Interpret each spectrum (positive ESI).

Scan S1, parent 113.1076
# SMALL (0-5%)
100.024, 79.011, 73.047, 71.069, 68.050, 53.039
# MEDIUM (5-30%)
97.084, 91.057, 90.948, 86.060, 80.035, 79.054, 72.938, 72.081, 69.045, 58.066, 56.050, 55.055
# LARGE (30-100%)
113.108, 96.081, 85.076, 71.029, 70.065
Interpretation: C6H13N2+; most likely C6H12N2 as [M+H]+. No structure assigned. RT = 241 s.
Peak assignments: 113.108: precursor; 96.081: C6H10N+ (NH3 lost); 85.076: C4H9N2+ (C2H4 lost); 72.081: C4H10N+ (C2H3N lost); 70.065: C4H8N+ (C2H5N lost); 69.045: C3H5N2+ (C3H8 lost); 68.050: C4H6N+ (C2H7N lost); 58.066: C3H8N+ (C3H5N lost); 56.050: C3H6N+ (C3H7N lost); 55.055: C4H7+ (C2H6N2 lost)

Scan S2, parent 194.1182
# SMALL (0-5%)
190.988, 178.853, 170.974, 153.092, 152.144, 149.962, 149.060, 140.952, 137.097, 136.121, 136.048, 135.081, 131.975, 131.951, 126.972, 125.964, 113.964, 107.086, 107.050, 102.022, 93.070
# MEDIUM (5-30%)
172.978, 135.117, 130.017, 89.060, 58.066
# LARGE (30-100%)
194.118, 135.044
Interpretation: Best ion formula, uncertain: C11H16NO2+. RT = 254 s.
Peak assignments: 194.118: precursor; 153.092: C9H13O2+ (C2H3N lost); 149.060: C9H9O2+ (C2H7N lost); 137.097: C9H13O+ (C2H3NO lost); 135.117: C10H15+ (CHNO2 lost); 135.081: C9H11O+ (C2H5NO lost); 135.044: C8H7O2+ (C3H9N lost); 107.086: C8H11+ (C3H5NO2 lost); 107.050: C7H7O+ (C4H9NO lost); 93.070: C7H9+ (C4H7NO2 lost); 58.066: C3H8N+ (C8H8O2 lost)
Candidates, with the chance of each: (3-carboxyphenyl)methyl-trimethylazanium, C[N+](C)(C)Cc1cccc(C(=O)O)c1 as [M]+, p=0.30; (4-carboxyphenyl)methyl-trimethylazanium, C[N+](C)(C)Cc1ccc(C(=O)O)cc1 as [M]+, p=0.17; 1,3-Benzodioxolylbutanamine, CCC(N)Cc1ccc2c(c1)OCO2 as [M+H]+, p=0.07; not listed, p=0.46

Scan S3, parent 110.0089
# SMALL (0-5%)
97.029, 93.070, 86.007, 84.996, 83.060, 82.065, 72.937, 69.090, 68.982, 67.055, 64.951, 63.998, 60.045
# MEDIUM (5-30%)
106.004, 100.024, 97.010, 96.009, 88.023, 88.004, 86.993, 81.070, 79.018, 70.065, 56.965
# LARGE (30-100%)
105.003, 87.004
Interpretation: Probably not a sample metabolite as such: magnesium adduct ion, MgC3H4NO2+. RT = 253 s

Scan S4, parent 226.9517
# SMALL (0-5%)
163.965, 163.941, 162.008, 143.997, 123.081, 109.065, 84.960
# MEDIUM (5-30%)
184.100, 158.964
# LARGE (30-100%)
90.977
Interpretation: Reads as inorganic or metal-containing ion. RT = 245 s

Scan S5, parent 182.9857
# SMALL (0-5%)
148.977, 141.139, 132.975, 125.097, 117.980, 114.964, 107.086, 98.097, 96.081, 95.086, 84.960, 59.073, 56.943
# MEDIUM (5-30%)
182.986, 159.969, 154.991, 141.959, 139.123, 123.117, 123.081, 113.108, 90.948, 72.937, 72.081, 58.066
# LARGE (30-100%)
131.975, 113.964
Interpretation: Reads as inorganic or metal-containing ion. RT = 239 s

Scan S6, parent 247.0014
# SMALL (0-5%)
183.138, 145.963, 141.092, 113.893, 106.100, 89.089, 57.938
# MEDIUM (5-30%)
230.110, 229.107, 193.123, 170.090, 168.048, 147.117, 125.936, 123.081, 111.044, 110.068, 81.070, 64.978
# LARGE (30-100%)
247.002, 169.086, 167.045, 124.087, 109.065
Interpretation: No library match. Formula: undetermined. Precursor loses SO3 to 167.045. Fragments with one fitting formula: 111.044 C6H7O2+. RT = 246 s

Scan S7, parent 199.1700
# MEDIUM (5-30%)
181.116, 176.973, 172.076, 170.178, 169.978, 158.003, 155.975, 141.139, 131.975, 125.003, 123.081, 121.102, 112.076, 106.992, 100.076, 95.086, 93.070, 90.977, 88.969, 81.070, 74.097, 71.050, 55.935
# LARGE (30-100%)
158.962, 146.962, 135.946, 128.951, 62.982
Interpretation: C12H23O2+; most likely C12H22O2 as [M+H]+. No structure assigned. Much of the strong signal is not assigned to this ion. RT = 237 s

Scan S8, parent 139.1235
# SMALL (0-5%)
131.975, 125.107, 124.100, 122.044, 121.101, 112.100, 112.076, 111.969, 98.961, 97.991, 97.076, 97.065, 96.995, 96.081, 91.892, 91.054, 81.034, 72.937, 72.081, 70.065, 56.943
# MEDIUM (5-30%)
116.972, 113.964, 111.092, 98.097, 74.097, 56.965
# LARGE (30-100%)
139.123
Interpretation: Best ion formula, uncertain: C8H15N2+. This spectrum alone may not be enough to confirm it. RT = 258 s.
Peak assignments: 139.123: precursor; 125.107: C7H13N2+ (CH2 lost); 111.092: C6H11N2+ (C2H4 lost); 98.097: C6H12N+ (C2H3N lost); 97.076: C5H9N2+ (C3H6 lost); 96.081: C6H10N+ (C2H5N lost); 74.097: C4H12N+ (C4H3N lost); 72.081: C4H10N+ (C4H5N lost); 70.065: C4H8N+ (C4H7N lost)

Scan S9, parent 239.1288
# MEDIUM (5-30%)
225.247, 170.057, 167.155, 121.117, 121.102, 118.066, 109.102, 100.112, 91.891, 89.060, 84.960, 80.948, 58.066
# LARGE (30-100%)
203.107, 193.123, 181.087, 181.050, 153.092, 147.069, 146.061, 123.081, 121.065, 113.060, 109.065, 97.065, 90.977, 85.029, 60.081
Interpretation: Best ion formula, uncertain: C13H19O4+. This scan alone may not settle the call. RT = 257 s.
Peak assignments: 203.107: C13H15O2+ (2 H2O lost); 193.123: C12H17O2+ (CH2O2 lost); 181.087: C10H13O3+ (C3H6O lost); 181.050: C9H9O4+ (C4H10 lost); 153.092: C9H13O2+ (C4H6O2 lost); 123.081: C8H11O+ (C5H8O3 lost); 121.102: C9H13+ (C4H6O4 lost); 121.065: C8H9O+ (C5H10O3 lost); 113.060: C6H9O2+ (C7H10O2 lost); 109.102: C8H13+ (C5H6O4 lost); 109.065: C7H9O+ (C6H10O3 lost); 97.065: C6H9O+ (C7H10O3 lost); 89.060: C4H9O2+ (C9H10O2 lost); 85.029: C4H5O2+ (C9H14O2 lost)

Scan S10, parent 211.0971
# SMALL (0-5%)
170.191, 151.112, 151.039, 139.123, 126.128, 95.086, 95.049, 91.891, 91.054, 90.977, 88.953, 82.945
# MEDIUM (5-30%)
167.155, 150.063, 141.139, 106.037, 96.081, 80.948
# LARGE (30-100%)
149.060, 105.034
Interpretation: C11H15O4+; most likely C11H14O4 as [M+H]+. No structure assigned. This scan alone may not settle the call. RT = 252 s.
Peak assignments: 149.060: C9H9O2+ (C2H6O2 lost); 105.034: C7H5O+ (C4H10O3 lost)
Candidates for C11H14O4 [M+H]+, with the chance of each: 2-(2-Hydroxyethoxy)ethyl benzoate, O=C(OCCOCCO)c1ccccc1, p=0.34; 2-(methoxymethoxy)ethyl benzoate, COCOCCOC(=O)c1ccccc1, p=0.12; not listed, p=0.54

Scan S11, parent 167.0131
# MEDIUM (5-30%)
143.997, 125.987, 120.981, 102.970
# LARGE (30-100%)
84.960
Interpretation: Reads as inorganic or metal-containing ion. RT = 253 s

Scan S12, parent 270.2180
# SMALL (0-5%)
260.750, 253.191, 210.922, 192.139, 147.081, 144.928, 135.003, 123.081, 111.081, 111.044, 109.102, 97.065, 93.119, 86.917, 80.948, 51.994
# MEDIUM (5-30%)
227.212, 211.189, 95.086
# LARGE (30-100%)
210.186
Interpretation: C14H28N3O2+; most likely C14H27N3O2 as [M+H]+. No structure assigned. RT = 250 s.
Peak assignments: 253.191: C14H25N2O2+ (NH3 lost); 227.212: C13H27N2O+ (HNCO lost); 210.186: C13H24NO+ (CH4N2O lost); 109.102: C8H13+ (C6H15N3O2 lost); 95.086: C7H11+ (C7H17N3O2 lost)

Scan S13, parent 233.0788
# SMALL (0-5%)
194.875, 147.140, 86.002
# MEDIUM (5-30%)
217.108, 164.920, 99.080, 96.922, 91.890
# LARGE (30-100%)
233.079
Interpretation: Reads as inorganic or metal-containing ion. This scan alone may not settle the call. RT = 253 s

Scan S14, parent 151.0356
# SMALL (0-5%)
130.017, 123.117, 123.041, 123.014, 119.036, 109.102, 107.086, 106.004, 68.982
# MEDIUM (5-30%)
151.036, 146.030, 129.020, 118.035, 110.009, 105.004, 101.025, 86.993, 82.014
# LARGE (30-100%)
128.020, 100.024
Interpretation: Probably not a sample metabolite as such: magnesium adduct ion, MgC5H7N2O2+. RT = 251 s

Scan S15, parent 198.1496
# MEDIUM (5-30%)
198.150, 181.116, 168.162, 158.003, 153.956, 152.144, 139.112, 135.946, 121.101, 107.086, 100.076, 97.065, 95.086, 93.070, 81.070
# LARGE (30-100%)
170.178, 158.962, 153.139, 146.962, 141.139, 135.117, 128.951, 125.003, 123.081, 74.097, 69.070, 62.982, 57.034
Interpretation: Best ion formula, uncertain: C11H20NO2+. This scan alone may not settle the call. Much of the strong signal is not assigned to this ion. RT = 250 s

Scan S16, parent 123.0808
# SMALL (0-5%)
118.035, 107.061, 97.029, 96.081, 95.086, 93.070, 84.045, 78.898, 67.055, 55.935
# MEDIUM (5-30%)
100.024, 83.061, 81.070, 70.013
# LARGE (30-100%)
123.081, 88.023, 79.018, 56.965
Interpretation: C8H11O+; most likely C8H10O as [M+H]+. No structure assigned. RT = 247 s

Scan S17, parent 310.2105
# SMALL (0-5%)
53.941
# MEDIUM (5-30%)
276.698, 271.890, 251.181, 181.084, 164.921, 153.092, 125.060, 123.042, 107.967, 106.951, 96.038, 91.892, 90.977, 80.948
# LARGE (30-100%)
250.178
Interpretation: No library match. Formula: undetermined. RT = 250 s

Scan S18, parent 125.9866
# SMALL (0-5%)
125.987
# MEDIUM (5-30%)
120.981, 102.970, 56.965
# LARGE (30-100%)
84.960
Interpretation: Probably not a sample metabolite as such: calcium adduct ion, CaC3H4NO2+. RT = 252 s

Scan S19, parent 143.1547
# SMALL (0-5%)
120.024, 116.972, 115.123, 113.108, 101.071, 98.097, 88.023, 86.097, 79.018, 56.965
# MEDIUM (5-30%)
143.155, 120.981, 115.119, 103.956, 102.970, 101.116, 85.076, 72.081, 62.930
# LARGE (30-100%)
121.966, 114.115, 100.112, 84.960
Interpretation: C8H19N2+; most likely C8H18N2 as [M+H]+. No structure assigned. RT = 248 s.
Peak assignments: 143.155: precursor; 100.112: C6H14N+ (C2H5N lost); 85.076: C4H9N2+ (C4H10 lost); 72.081: C4H10N+ (C4H9N lost)

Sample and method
Source: Rattus norvegicus
Acquired on: Q Exactive
Time: baseline
Sex: male
Dataset: Nicotine Feeding Response Metabolomics
